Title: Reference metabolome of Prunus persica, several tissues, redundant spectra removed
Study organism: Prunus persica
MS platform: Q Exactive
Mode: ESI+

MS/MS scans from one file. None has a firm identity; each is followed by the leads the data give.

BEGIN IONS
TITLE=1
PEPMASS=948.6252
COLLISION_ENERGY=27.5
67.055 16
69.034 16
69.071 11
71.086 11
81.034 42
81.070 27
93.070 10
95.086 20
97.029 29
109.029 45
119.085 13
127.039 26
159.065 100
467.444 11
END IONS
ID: By mass alone: 127.039 C6H7O3+, 119.085 C9H11+, 109.029 C6H5O2+, 97.029 C5H5O2+, 95.086 C7H11+, 93.070 C7H9+, 81.070 C6H9+, 81.034 C5H5O+, 71.086 C5H11+, 69.071 C5H9+, 69.034 C4H5O+, 67.055 C5H7+.

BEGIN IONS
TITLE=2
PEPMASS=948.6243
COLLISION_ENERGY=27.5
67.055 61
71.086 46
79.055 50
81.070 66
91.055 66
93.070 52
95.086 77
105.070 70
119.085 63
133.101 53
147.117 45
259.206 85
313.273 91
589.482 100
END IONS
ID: By mass alone: 147.117 C11H15+, 133.101 C10H13+, 119.085 C9H11+, 105.070 C8H9+, 95.086 C7H11+, 93.070 C7H9+, 91.055 C7H7+, 81.070 C6H9+, 79.055 C6H7+, 71.086 C5H11+.

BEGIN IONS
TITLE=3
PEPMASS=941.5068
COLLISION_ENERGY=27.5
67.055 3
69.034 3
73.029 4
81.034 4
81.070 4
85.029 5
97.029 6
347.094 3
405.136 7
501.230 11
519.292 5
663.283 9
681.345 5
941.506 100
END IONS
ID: Ion C46H78NaO18+, likely [M+Na]+ of C46H78O18; structure open.
Peak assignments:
  m/z 67.055 C5H7+
  m/z 69.034 C4H5O+
  m/z 73.029 C3H5O2+
  m/z 81.034 C5H5O+
  m/z 81.070 C6H9+
  m/z 85.029 C4H5O2+
  m/z 97.029 C5H5O2+
  m/z 501.230 C22H38NaO11+
  m/z 519.292 C27H44NaO8+
  m/z 663.283 C28H48NaO16+
  m/z 681.345 C33H54NaO13+
  m/z 941.506 C46H78NaO18+ (precursor)
